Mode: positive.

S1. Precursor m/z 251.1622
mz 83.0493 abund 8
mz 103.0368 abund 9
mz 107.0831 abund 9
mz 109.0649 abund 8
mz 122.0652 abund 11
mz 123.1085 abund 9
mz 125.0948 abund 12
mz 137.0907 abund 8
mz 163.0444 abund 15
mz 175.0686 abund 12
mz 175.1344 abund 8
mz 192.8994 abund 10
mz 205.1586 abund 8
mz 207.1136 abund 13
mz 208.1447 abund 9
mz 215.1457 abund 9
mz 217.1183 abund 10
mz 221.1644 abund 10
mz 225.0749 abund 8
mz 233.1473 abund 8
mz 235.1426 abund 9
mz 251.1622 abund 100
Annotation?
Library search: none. Formula: undetermined. Small ions: 83.0493 C5H7O+. RT = 236 s

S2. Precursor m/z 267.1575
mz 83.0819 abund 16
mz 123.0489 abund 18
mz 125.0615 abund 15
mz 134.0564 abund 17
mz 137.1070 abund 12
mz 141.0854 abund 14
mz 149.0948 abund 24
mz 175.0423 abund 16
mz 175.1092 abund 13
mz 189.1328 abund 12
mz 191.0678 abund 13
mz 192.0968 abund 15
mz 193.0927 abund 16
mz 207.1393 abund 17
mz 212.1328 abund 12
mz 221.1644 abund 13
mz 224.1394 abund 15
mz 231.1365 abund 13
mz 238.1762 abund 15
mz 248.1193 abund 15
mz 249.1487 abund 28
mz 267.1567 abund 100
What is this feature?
Best ion formula, uncertain: C15H23O4+. This scan alone may not settle the call. Much of the strong signal is not assigned to this ion. RT = 236 s

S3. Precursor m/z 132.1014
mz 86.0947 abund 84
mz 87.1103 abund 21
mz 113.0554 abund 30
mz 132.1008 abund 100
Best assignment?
Best ion formula, uncertain: C6H14NO2+. RT = 238 s

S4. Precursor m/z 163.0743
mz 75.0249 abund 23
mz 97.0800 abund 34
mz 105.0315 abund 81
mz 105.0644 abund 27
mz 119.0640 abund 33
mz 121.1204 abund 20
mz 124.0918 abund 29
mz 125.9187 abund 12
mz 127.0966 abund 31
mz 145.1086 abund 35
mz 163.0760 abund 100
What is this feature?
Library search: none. Formula: undetermined. Losses from the precursor: HCl to 127.0966. Small ions: 127.0966 C5H11N4+. RT = 238 s

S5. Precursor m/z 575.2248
mz 93.0700 abund 2
mz 102.0665 abund 4
mz 124.0808 abund 4
mz 127.1128 abund 2
mz 137.0604 abund 3
mz 219.1387 abund 2
mz 231.9922 abund 2
mz 233.0759 abund 4
mz 247.1745 abund 3
mz 261.1102 abund 29
mz 262.1080 abund 6
mz 335.1812 abund 10 [C17H28NaO5+]
mz 337.1052 abund 100
mz 337.1541 abund 3
mz 337.1645 abund 7 [C18H25O6+]
mz 338.1084 abund 21
mz 339.1071 abund 7 [C16H19O8+]
mz 351.2516 abund 3
mz 365.1336 abund 14 [C20H22NaO5+]
mz 439.2530 abund 3
mz 463.2994 abund 2
mz 573.2773 abund 2
What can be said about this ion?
Best ion formula, uncertain: C31H36NaO9+. Confidence 0.60. RT = 241 s

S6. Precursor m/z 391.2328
mz 111.0800 abund 22 [C7H11O+]
mz 125.0953 abund 19 [C8H13O+]
mz 129.0900 abund 17 [C7H13O2+]
mz 137.0930 abund 8
mz 139.0732 abund 7
mz 157.0847 abund 22 [C8H13O3+]
mz 171.1011 abund 10 [C9H15O3+]
mz 175.0962 abund 7 [C8H15O4+]
mz 203.1272 abund 11 [C10H19O4+ loss of C9H16O4]
mz 213.1114 abund 15 [C11H17O4+ loss of C8H18O4]
mz 217.1417 abund 16 [C11H21O4+ loss of C8H14O4]
mz 227.1266 abund 28 [C12H19O4+ loss of C7H16O4]
mz 228.1359 abund 9
mz 231.1194 abund 23
mz 245.1381 abund 48 [C12H21O5+ loss of C7H14O3]
mz 355.2099 abund 25 [C19H31O6+ loss of 2 H2O]
mz 359.2445 abund 8
mz 373.2232 abund 100
mz 373.2712 abund 8
mz 374.2259 abund 30
mz 375.2318 abund 16
mz 389.1941 abund 8
Annotation?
Composition C19H35O8+; not identified further. Likely class: Fatty Acyls. Confidence 0.99. RT = 242 s

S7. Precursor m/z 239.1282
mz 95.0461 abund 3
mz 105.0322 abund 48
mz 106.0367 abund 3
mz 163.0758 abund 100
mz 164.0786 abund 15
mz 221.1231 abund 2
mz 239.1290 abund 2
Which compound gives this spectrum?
Composition C13H19O4+; not identified further. This scan alone may not settle the call. RT = 243 s

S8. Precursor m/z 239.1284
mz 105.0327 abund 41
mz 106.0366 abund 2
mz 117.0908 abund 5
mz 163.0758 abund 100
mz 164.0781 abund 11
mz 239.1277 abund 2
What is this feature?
Composition C13H19O4+; not identified further. This scan alone may not settle the call. RT = 247 s

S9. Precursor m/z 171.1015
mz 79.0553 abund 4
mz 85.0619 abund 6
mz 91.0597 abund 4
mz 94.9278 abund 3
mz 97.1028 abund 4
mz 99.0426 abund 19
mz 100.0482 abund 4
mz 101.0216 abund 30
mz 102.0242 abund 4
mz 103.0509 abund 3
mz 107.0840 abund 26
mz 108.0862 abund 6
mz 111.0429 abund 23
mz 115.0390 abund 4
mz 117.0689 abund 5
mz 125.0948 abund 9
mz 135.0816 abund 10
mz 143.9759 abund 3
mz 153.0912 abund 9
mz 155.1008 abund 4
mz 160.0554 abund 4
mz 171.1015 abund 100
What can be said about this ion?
Composition C9H15O3+; not identified further. This scan alone may not settle the call. RT = 248 s

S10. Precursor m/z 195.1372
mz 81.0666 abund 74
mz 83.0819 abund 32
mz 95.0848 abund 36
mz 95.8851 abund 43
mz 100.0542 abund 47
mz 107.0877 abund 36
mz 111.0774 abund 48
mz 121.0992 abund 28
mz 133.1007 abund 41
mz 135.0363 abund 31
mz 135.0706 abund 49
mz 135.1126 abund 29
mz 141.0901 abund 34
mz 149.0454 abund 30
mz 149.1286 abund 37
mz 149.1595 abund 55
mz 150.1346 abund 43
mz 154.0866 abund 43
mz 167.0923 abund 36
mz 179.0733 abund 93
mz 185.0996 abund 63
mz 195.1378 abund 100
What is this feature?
Composition C12H19O2+; not identified further. This scan alone may not settle the call. Much of the strong signal is not assigned to this ion. RT = 258 s

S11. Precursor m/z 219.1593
mz 75.0456 abund 2
mz 89.0615 abund 3
mz 109.0984 abund 10
mz 110.1025 abund 3
mz 127.1107 abund 100 [C8H15O+ loss of C3H8O3]
mz 128.0468 abund 2
mz 128.1143 abund 9
mz 141.0878 abund 3
mz 145.1216 abund 10 [C8H17O2+ loss of C3H6O2]
mz 154.0569 abund 3
mz 160.9923 abund 2
mz 161.0958 abund 2
mz 186.0915 abund 3
mz 191.0760 abund 2
mz 195.0527 abund 4
mz 195.1005 abund 2
mz 201.0565 abund 2
mz 201.1484 abund 67 [C11H21O3+ loss of H2O]
mz 201.9595 abund 3
mz 202.1532 abund 16
mz 209.1209 abund 2
mz 219.1595 abund 6 [C11H23O4+ (precursor)]
What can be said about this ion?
Tentatively the lipid MG 8:0 (C11H22O4, [M+H]+). This scan alone may not settle the call. Confidence 0.56. RT = 258 s

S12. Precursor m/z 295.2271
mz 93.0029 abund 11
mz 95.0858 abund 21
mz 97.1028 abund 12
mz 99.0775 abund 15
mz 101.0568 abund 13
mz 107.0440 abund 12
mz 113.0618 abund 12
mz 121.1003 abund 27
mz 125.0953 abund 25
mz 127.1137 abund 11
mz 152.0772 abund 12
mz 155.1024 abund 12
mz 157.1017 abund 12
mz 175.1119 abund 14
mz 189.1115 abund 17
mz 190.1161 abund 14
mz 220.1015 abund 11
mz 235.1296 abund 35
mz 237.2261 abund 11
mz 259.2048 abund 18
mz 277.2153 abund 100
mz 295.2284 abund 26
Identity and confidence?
Composition C18H31O3+; not identified further. Much of the strong signal is not assigned to this ion. RT = 259 s

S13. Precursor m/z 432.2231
mz 105.0340 abund 21 [C7H5O+]
mz 117.0670 abund 16
mz 119.0902 abund 16
mz 149.0587 abund 63 [C9H9O2+]
mz 150.0609 abund 14
mz 157.1013 abund 17 [C12H13+]
mz 175.1112 abund 57 [C12H15O+]
mz 176.1214 abund 15
mz 183.1046 abund 14 [C13H13N+•]
mz 185.1194 abund 15 [C13H15N+•]
mz 193.0833 abund 15
mz 209.1154 abund 16 [C12H17O3+]
mz 210.1169 abund 15
mz 227.1239 abund 22
mz 235.1337 abund 100 [C17H17N+•]
mz 236.1359 abund 22
mz 295.1538 abund 84 [C16H23O5+ loss of C4H11NO4]
mz 296.1550 abund 30
mz 297.1594 abund 17
mz 355.1809 abund 24
mz 397.2261 abund 15
mz 413.2170 abund 15
Annotation?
Best ion formula, uncertain: C20H34NO9+. Confidence 0.58. RT = 260 s

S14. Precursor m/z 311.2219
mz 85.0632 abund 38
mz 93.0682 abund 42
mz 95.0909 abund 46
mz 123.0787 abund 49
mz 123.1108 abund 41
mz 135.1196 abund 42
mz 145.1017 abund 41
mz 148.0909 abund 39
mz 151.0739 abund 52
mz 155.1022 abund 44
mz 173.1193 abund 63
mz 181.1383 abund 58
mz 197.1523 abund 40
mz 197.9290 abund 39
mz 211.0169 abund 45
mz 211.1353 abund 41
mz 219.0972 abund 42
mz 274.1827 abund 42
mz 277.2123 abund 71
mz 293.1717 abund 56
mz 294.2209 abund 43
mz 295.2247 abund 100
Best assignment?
Best ion formula, uncertain: C18H31O4+. Much of the strong signal is not assigned to this ion. RT = 262 s

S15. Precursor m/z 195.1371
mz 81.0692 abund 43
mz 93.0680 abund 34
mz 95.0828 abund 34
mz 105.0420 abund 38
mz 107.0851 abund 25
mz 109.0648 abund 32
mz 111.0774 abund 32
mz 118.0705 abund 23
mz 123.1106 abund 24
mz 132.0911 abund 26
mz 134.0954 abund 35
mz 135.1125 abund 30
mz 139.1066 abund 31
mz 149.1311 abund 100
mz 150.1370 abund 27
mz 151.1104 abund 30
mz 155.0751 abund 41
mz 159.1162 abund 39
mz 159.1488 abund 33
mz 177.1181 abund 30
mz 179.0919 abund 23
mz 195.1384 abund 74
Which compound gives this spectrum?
Best ion formula, uncertain: C12H19O2+. Much of the strong signal is not assigned to this ion. RT = 275 s

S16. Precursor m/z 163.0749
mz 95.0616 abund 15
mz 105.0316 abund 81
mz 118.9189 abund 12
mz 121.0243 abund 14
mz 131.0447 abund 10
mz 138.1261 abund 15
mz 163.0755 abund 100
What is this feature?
Composition C10H11O2+; not identified further. This scan alone may not settle the call. Much of the strong signal is not assigned to this ion. RT = 284 s

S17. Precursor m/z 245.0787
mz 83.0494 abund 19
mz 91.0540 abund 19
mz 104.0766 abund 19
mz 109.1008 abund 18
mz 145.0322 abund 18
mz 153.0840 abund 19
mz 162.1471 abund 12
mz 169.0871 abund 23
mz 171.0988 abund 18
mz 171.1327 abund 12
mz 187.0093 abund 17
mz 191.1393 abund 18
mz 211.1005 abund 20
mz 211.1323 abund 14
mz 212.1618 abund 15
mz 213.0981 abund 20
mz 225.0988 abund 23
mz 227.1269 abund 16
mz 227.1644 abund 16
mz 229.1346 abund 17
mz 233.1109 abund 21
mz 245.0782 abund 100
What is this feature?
Best ion formula, uncertain: C12H14NaO4+. This scan alone may not settle the call. Much of the strong signal is not assigned to this ion. RT = 284 s

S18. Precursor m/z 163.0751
mz 75.0938 abund 12
mz 93.0700 abund 10 [C7H9+ loss of C3H2O2]
mz 105.0323 abund 88 [C7H5O+ loss of C3H6O]
mz 105.8667 abund 4
mz 106.9412 abund 6
mz 107.0851 abund 14 [C8H11+ loss of C2O2]
mz 140.0578 abund 12
mz 163.0747 abund 100 [C10H11O2+ (precursor)]
Annotation?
Likely formula C10H10O2 ([M+H]+, ion C10H11O2+). Confidence 0.90. RT = 287 s.
Candidates for C10H10O2 [M+H]+, with the chance of each: 3a-methylcyclohepta[b]furan-3-one, CC12C=CC=CC=C1OCC2=O 0.41; Benzoylacetone, CC(=O)CC(=O)c1ccccc1 0.10; Allyl benzoate, C=CCOC(=O)c1ccccc1 0.08; other 0.41

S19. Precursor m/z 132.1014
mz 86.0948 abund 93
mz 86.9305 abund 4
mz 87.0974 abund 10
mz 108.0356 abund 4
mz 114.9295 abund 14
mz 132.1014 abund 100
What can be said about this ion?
Composition C6H14NO2+; not identified further. RT = 294 s

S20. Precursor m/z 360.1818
mz 105.0329 abund 21 [C7H5O+]
mz 132.0889 abund 5
mz 141.9367 abund 5
mz 149.0564 abund 5
mz 153.0917 abund 13
mz 155.1098 abund 5
mz 156.0818 abund 5
mz 163.0740 abund 100 [C10H11O2+ loss of C10H15NO3]
mz 164.0769 abund 13
mz 173.1315 abund 4 [C13H17+ loss of C7H9NO5]
mz 189.1109 abund 7 [C9H17O4+ loss of C11H9NO]
mz 207.1001 abund 5 [C12H15O3+ loss of C8H11NO2]
mz 216.1499 abund 5
mz 240.2432 abund 4
mz 241.1087 abund 5
mz 243.1502 abund 5
mz 271.0802 abund 5
mz 324.1938 abund 5
mz 341.1641 abund 5
mz 343.1589 abund 7
mz 345.1468 abund 5
mz 358.1910 abund 5
Identity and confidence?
Best ion formula, uncertain: C20H26NO5+. Confidence 0.84. RT = 294 s

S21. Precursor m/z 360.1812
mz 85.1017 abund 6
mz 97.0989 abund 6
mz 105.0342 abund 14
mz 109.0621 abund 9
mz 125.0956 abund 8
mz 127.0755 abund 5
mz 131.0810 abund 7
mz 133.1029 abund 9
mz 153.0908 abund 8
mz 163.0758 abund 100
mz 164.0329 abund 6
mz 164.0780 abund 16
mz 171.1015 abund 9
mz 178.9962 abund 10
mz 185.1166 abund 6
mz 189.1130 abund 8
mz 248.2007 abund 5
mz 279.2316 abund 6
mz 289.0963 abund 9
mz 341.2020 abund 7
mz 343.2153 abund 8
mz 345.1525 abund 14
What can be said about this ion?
Best ion formula, uncertain: C20H26NO5+. RT = 295 s

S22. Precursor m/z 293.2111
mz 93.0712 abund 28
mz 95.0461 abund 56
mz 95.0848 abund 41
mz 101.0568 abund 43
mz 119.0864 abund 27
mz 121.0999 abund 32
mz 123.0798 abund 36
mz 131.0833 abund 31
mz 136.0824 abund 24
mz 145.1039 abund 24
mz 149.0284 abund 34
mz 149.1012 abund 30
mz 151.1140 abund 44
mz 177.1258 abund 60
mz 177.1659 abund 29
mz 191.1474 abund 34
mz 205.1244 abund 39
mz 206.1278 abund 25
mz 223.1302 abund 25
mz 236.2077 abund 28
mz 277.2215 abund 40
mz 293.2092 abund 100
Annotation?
Best ion formula, uncertain: C18H29O3+. Much of the strong signal is not assigned to this ion. RT = 295 s

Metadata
Species: Homo sapiens
MS platform: maXis
Preparation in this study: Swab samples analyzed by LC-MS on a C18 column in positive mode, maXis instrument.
Material: skin swab, hand
Method: C18 column, positive mode, maXis
Title: Surferbiome London
